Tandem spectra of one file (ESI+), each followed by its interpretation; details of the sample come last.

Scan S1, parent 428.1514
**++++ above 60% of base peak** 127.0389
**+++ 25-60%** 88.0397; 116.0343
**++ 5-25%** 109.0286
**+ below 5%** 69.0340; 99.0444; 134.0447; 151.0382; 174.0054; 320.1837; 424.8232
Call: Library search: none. No confident formula. By mass alone: 127.0389 C6H7O3+, 116.0343 C4H6NO3+, 109.0286 C6H5O2+, 88.0397 C3H6NO2+. Retention time: 1.8 min.

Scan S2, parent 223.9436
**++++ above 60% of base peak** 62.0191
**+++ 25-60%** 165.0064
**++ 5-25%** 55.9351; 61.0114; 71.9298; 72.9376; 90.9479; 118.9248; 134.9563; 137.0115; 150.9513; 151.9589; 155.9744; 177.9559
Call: Reads as inorganic or metal-containing ion. Estimated probability 0.80. Retention time: 1.8 min.

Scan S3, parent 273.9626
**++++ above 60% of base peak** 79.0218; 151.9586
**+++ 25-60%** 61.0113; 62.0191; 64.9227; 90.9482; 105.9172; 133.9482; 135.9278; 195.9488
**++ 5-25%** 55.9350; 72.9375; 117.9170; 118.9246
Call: Reads as inorganic or metal-containing ion. Estimated probability 0.80. Retention time: 1.8 min.

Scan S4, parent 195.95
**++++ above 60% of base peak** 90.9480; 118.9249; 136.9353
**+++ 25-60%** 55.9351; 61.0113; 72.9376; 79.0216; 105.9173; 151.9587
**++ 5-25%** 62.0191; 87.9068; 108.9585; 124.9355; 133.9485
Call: Reads as inorganic or metal-containing ion. Estimated probability 0.80. Retention time: 1.8 min.

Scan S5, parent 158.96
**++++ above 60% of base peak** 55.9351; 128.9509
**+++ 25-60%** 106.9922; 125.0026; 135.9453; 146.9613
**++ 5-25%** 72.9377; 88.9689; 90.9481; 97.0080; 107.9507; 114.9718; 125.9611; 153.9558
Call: Reads as inorganic or metal-containing ion. Estimated probability 0.80. Retention time: 1.8 min.

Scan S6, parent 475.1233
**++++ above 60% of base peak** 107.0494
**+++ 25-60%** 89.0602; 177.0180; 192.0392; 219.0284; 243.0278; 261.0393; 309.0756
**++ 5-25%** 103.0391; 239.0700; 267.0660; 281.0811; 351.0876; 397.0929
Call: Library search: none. No confident formula. By mass alone: 107.0494 C7H7O+, 103.0391 C4H7O3+, 89.0602 C4H9O2+. Possible markers: 89.0602 (polyethylene glycol unit). Retention time: 1.9 min.

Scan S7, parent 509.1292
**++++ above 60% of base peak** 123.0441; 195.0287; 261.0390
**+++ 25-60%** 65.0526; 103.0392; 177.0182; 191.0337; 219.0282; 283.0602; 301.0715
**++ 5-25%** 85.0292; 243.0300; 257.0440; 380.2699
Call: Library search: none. No confident formula. By mass alone: 123.0441 C7H7O2+, 103.0392 C4H7O3+. Retention time: 1.9 min.

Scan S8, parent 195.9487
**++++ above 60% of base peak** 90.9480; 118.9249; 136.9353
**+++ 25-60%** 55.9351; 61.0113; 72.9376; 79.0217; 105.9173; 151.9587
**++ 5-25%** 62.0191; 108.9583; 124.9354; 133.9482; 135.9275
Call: Reads as inorganic or metal-containing ion. Estimated probability 0.80. Retention time: 1.9 min.

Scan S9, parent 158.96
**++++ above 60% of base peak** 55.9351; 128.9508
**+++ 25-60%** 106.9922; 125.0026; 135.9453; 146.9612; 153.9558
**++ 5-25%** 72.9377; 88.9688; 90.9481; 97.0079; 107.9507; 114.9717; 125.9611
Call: Reads as inorganic or metal-containing ion. Estimated probability 0.80. Retention time: 1.9 min.

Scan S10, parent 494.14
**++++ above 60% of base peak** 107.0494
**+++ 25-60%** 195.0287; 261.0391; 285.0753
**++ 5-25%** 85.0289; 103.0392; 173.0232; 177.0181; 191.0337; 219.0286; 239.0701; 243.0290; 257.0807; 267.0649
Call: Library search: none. No confident formula. By mass alone: 107.0494 C7H7O+, 103.0392 C4H7O3+, 85.0289 C4H5O2+. Retention time: 1.9 min.

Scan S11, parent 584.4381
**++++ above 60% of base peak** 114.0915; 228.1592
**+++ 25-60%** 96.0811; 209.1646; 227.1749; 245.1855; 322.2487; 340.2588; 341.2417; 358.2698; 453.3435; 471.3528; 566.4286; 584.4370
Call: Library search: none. No confident formula. By mass alone: 114.0915 C6H12NO+, 96.0811 C6H10N+. Retention time: 1.9 min.

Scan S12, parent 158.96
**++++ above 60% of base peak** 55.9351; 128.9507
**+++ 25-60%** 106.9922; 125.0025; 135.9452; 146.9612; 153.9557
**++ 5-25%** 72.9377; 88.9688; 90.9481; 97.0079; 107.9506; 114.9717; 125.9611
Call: Reads as inorganic or metal-containing ion. Estimated probability 0.80. Retention time: 2.0 min.

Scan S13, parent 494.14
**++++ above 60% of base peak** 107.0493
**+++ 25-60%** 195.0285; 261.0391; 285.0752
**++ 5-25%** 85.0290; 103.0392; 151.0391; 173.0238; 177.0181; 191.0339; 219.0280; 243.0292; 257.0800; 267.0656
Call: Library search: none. No confident formula. By mass alone: 107.0493 C7H7O+, 103.0392 C4H7O3+, 85.0290 C4H5O2+. Retention time: 2.0 min.

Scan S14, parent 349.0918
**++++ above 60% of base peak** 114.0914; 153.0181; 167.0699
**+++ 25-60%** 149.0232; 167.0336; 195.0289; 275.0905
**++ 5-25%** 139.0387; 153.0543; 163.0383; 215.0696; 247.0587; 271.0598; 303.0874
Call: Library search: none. No confident formula. By mass alone: 153.0543 C8H9O3+, 139.0387 C7H7O3+, 114.0914 C6H12NO+. Retention time: 2.0 min.

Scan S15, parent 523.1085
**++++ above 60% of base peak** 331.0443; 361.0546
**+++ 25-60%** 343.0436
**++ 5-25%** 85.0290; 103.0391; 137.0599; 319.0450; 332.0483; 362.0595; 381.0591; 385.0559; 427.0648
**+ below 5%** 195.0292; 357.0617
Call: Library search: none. No confident formula. By mass alone: 137.0599 C8H9O2+, 103.0391 C4H7O3+, 85.0290 C4H5O2+. Retention time: 2.0 min.

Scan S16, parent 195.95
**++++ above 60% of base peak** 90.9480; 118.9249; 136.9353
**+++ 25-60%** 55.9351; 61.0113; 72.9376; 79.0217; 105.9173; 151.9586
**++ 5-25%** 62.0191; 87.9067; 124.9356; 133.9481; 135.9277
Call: Reads as inorganic or metal-containing ion. Estimated probability 0.80. Retention time: 2.0 min.

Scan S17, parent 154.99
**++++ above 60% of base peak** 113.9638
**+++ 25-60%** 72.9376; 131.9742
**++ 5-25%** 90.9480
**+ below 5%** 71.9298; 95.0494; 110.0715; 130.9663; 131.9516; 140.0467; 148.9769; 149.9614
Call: Reads as inorganic or metal-containing ion. Estimated probability 0.80. Retention time: 2.0 min.

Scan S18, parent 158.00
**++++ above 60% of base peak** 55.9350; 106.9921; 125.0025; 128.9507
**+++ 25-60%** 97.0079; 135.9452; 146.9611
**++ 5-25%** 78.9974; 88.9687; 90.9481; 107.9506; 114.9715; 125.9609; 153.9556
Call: Reads as inorganic or metal-containing ion. Estimated probability 0.80. Retention time: 2.0 min.

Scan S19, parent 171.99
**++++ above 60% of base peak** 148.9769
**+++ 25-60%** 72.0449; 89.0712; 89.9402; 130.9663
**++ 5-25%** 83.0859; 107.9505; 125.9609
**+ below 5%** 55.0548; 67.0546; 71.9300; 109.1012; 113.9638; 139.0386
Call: Reads as inorganic or metal-containing ion. Estimated probability 0.80. Retention time: 2.0 min.

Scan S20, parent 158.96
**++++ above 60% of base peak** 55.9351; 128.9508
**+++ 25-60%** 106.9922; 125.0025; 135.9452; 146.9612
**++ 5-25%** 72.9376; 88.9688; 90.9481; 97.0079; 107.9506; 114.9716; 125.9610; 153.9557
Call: Reads as inorganic or metal-containing ion. Estimated probability 0.80. Retention time: 2.0 min.

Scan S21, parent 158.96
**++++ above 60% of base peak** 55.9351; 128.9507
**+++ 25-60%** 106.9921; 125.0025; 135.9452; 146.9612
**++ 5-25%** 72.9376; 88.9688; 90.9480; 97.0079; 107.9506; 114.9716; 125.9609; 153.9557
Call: Reads as inorganic or metal-containing ion. Estimated probability 0.80. Retention time: 2.1 min.

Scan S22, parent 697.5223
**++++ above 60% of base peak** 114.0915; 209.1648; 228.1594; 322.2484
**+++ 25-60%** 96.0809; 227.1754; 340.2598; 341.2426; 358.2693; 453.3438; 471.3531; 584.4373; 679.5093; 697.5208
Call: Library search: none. No confident formula. By mass alone: 114.0915 C6H12NO+, 96.0809 C6H10N+. Retention time: 2.1 min.

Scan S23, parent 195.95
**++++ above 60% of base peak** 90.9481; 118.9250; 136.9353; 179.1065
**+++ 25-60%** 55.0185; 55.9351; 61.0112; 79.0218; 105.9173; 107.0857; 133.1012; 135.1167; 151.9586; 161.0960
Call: Reads as iron adduct ion (FeC4H4N4S+). Estimated probability 0.97. Retention time: 2.1 min.

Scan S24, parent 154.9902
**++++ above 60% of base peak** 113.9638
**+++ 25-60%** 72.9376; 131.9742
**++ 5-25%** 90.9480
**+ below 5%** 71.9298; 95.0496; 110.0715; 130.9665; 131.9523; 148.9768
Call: Reads as inorganic or metal-containing ion. Estimated probability 0.80. Retention time: 2.1 min.

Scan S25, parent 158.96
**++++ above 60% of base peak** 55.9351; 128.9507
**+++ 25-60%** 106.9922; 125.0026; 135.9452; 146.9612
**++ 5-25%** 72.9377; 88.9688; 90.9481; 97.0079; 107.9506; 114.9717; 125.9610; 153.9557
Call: Reads as inorganic or metal-containing ion. Estimated probability 0.80. Retention time: 2.2 min.

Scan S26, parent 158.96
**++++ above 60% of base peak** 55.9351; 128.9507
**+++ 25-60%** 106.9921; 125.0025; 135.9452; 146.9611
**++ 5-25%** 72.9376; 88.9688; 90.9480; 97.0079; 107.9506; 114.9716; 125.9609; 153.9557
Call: Reads as inorganic or metal-containing ion. Estimated probability 0.80. Retention time: 2.2 min.

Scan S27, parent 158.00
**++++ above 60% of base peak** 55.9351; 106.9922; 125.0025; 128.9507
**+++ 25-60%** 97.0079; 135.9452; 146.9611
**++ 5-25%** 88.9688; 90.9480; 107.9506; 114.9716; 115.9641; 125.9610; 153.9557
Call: Reads as inorganic or metal-containing ion. Estimated probability 0.80. Retention time: 2.2 min.

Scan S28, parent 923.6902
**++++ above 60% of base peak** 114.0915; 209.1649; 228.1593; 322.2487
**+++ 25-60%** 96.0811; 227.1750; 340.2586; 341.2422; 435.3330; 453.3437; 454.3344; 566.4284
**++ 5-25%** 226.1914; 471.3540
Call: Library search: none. No confident formula. By mass alone: 114.0915 C6H12NO+, 96.0811 C6H10N+. Retention time: 2.3 min.

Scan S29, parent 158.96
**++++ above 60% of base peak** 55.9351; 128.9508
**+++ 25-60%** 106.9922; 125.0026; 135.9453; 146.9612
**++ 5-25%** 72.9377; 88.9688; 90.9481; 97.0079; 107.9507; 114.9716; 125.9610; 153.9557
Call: Reads as inorganic or metal-containing ion. Estimated probability 0.80. Retention time: 2.3 min.

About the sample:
Source: Euphorbiaceae
Acquired on: Q-Exactive Plus
Preparation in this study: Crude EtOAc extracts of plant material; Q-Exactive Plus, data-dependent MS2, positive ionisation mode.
Sample: method: Q-Exactive Plus, ddMS2, positive mode; extract: ethyl acetate; setting: New Caledonia; material: plant crude extract
Dataset: New Caledonian Euphorbiaceae part1
MassIVE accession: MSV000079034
